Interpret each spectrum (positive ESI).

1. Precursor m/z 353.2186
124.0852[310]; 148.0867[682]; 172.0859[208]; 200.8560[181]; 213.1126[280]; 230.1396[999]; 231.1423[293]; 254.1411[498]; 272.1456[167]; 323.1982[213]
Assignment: Tentative formulas, best first: C17H29N4O4+ (score 0.15, explains 57%). It comes off at 13.2 min.

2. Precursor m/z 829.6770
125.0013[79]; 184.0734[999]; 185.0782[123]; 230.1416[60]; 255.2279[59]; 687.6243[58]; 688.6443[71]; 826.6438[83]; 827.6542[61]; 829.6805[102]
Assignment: Ion formula probably C47H94N2O7P+. It comes off at 13.3 min.
Fragment ions: 184.0734: C5H15NO4P+; 829.6805: C47H94N2O7P+ precursor

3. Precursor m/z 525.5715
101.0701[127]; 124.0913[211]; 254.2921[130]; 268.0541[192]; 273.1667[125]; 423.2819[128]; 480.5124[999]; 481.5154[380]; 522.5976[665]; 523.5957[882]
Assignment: Precursor loses C2H7N to 480.5124. Low-mass fragments fit 101.0701 C4H9N2O+. It comes off at 13.1 min.

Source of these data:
Species: Pseudomonas aeruginosa
MS platform: maXis
Study design: Pseudomonas aeruginosa strains were grown as cultures with or without bicarbonate, and the agar medium was sampled at positions through its depth and width (3D sectioning) for metabolomics. The design compares several strains (PAO1, PA14, and two cystic fibrosis isolates) with and without bicarbonate, along with medium controls.
Treatment: no bicarbonate (control)
Strain: PACF09
Dataset: Bicarbonate and Pseudomonas 3D
Tags: 3D Microbial culture
MassIVE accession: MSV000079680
